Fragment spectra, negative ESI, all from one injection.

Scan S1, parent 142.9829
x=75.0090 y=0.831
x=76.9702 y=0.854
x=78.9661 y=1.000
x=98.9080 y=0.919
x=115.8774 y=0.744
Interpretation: Likely inorganic or metal-containing ion. Estimated probability 0.65. RT = 13.8 min CE 53.

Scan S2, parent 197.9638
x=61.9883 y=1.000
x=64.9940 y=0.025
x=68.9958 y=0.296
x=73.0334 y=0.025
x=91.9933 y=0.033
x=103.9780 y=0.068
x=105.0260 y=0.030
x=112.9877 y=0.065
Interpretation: Probably not a sample metabolite as such: salt cluster ion, C2NO5F3Na-. Estimated probability 0.97. RT = 13.4 min CE 53.

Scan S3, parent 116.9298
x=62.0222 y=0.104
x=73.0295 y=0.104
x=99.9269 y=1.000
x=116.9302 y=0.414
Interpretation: Likely inorganic or metal-containing ion. Estimated probability 0.80. RT = 12.5 min CE 53.

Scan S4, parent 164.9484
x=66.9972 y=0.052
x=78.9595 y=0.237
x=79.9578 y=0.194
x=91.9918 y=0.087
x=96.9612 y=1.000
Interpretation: Likely inorganic or metal-containing ion. Estimated probability 0.80. The spectrum may be mixed. RT = 16.1 min CE 53.

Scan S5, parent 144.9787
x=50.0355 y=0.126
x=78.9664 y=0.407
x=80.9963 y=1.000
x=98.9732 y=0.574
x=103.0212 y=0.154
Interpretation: Likely inorganic or metal-containing ion. Estimated probability 0.80. The spectrum may be mixed. RT = 17.4 min CE 53.

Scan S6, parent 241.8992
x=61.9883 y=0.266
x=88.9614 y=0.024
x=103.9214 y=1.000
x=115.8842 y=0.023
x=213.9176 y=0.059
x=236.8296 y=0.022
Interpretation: Likely inorganic or metal-containing ion. Estimated probability 0.80. RT = 16.9 min CE 53.

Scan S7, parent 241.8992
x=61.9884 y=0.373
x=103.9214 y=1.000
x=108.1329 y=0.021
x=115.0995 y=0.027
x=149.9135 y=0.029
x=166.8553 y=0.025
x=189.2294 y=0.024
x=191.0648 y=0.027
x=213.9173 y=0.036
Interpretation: Likely inorganic or metal-containing ion. Estimated probability 0.80. RT = 15.2 min CE 53.

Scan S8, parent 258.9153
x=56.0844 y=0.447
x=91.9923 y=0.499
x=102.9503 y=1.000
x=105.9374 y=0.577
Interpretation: Likely inorganic or metal-containing ion. A better scan would help confirm this. Estimated probability 0.78. RT = 13.0 min CE 53.

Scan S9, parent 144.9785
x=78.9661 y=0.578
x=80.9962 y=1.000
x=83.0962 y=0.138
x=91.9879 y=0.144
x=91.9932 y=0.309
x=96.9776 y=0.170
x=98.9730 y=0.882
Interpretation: Likely inorganic or metal-containing ion. Estimated probability 0.80. The spectrum may be mixed. RT = 13.1 min CE 53.

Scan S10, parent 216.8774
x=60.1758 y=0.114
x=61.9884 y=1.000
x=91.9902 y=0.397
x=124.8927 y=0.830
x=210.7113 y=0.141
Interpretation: Likely inorganic or metal-containing ion. Estimated probability 0.80. RT = 14.8 min CE 53.

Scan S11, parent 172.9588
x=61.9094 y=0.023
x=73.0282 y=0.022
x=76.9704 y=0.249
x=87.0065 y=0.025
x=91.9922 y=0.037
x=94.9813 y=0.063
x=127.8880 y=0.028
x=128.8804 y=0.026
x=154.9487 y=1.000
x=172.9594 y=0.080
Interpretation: Likely inorganic or metal-containing ion. Estimated probability 0.80. RT = 14.3 min CE 53.

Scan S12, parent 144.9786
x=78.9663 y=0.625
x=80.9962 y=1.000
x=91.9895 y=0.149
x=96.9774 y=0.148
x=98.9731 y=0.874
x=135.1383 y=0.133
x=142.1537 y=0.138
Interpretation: Likely inorganic or metal-containing ion. Estimated probability 0.80. The spectrum may be mixed. RT = 15.2 min CE 53.

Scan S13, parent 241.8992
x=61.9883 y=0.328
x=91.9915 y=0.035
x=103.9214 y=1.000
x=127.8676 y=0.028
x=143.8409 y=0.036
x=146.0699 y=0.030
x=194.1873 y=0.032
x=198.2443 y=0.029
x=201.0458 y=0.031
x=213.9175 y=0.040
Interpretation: Likely inorganic or metal-containing ion. Estimated probability 0.80. RT = 16.1 min CE 53.

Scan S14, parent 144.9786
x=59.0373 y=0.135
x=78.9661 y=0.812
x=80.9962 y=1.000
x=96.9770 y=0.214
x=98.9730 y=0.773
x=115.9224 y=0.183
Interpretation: Likely inorganic or metal-containing ion. Estimated probability 0.80. The spectrum may be mixed. RT = 16.9 min CE 53.

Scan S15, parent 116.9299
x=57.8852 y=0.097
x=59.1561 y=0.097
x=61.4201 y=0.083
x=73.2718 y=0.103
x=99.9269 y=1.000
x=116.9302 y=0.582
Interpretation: Likely inorganic or metal-containing ion. A better scan would help confirm this. Estimated probability 0.75. RT = 13.8 min CE 53.

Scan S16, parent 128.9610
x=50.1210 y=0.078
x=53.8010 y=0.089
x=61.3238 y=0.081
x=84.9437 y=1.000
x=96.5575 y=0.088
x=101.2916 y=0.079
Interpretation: Likely inorganic or metal-containing ion. A better scan would help confirm this. Estimated probability 0.78. The spectrum may be mixed. RT = 17.4 min CE 53.

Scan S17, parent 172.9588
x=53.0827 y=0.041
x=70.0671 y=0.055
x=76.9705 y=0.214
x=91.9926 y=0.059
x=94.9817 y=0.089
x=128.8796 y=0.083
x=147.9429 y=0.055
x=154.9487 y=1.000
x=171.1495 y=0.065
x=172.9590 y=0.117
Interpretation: Likely inorganic or metal-containing ion. Estimated probability 0.80. RT = 16.9 min CE 53.

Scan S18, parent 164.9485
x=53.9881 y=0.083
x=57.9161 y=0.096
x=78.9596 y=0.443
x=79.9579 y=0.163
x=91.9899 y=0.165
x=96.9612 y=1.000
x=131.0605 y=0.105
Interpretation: Likely inorganic or metal-containing ion. Estimated probability 0.80. The spectrum may be mixed. RT = 17.1 min CE 53.

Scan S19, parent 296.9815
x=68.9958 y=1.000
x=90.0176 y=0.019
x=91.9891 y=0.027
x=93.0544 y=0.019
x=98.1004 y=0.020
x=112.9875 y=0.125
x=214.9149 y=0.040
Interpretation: Ion formula probably C5H4F6NaO6-. This ion alone may not settle the call. Estimated probability 0.82. RT = 16.5 min CE 53.

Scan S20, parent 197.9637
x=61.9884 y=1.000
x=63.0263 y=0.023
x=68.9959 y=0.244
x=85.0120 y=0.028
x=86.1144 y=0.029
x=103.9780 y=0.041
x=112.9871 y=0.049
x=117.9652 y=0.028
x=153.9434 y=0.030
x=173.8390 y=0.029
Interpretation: Probably not a sample metabolite as such: salt cluster ion, C2NO5F3Na-. Estimated probability 0.97. RT = 14.6 min CE 53.

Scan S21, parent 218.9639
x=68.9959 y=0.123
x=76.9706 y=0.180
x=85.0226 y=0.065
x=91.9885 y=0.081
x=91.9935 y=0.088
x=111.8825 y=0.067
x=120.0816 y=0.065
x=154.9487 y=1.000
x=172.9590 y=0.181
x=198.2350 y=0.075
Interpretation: Ion formula probably C3H7O7S2-. Estimated probability 0.79. RT = 17.5 min CE 53.

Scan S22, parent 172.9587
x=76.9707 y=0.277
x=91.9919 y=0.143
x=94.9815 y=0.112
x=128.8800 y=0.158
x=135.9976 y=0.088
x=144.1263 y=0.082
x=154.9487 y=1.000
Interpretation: Likely inorganic or metal-containing ion. Estimated probability 0.80. RT = 17.5 min CE 53.

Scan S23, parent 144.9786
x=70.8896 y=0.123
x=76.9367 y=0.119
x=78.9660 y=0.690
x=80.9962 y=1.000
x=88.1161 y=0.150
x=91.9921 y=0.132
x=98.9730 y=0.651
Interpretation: Likely inorganic or metal-containing ion. Estimated probability 0.80. The spectrum may be mixed. RT = 16.1 min CE 53.

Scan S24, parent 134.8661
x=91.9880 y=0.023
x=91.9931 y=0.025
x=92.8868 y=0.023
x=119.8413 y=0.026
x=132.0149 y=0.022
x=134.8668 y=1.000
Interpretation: Likely inorganic or metal-containing ion. Estimated probability 0.65. RT = 14.3 min CE 53.

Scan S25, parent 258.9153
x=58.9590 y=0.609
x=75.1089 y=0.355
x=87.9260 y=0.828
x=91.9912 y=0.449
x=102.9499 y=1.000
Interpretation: Likely inorganic or metal-containing ion. Estimated probability 0.65. RT = 14.3 min CE 53.

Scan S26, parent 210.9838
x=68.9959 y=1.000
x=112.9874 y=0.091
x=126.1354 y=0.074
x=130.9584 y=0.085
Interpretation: Ion formula probably C4HF6O3-. This ion alone may not settle the call. Estimated probability 0.69. The spectrum may be mixed. RT = 17.1 min CE 53.

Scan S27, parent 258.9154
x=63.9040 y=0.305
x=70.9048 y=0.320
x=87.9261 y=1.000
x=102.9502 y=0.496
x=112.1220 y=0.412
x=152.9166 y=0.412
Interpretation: Likely inorganic or metal-containing ion. Estimated probability 0.65. RT = 12.6 min CE 53.

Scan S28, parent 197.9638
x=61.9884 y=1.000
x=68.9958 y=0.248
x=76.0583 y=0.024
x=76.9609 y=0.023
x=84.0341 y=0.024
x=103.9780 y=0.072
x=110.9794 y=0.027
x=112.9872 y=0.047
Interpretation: Probably not a sample metabolite as such: salt cluster ion, C2NO5F3Na-. Estimated probability 0.97. RT = 17.6 min CE 53.

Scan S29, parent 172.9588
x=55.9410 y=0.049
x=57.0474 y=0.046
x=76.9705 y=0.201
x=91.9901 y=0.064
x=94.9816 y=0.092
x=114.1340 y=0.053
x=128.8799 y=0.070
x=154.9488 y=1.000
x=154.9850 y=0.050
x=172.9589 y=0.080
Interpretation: Likely inorganic or metal-containing ion. Estimated probability 0.80. RT = 16.0 min CE 53.

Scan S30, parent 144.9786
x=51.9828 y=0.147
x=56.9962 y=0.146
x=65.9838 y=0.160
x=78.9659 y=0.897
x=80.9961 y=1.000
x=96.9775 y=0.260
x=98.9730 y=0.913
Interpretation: Likely inorganic or metal-containing ion. Estimated probability 0.80. The spectrum may be mixed. RT = 13.5 min CE 53.

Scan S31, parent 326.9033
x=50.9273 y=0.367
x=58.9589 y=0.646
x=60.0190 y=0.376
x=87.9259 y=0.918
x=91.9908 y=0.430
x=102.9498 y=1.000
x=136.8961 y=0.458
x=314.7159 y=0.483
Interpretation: Likely inorganic or metal-containing ion. Estimated probability 0.80. RT = 12.8 min CE 53.

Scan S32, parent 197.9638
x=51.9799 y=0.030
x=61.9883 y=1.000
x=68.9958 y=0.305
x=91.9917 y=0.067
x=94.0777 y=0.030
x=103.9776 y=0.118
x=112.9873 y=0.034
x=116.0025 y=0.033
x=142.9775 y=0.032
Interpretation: Probably not a sample metabolite as such: salt cluster ion, C2NO5F3Na-. Estimated probability 0.97. RT = 14.2 min CE 53.

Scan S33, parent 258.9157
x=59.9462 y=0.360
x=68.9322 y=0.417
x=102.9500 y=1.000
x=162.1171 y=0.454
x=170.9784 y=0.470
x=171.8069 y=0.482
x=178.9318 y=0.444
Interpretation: Likely inorganic or metal-containing ion. Estimated probability 0.65. RT = 13.9 min CE 53.

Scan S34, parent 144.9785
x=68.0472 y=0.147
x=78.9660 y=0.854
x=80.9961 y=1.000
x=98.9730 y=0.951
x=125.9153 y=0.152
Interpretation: Likely inorganic or metal-containing ion. Estimated probability 0.80. The spectrum may be mixed. RT = 14.4 min CE 53.

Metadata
MS platform: Thermo Q Exactive Orbitrap
Run type: blank
Data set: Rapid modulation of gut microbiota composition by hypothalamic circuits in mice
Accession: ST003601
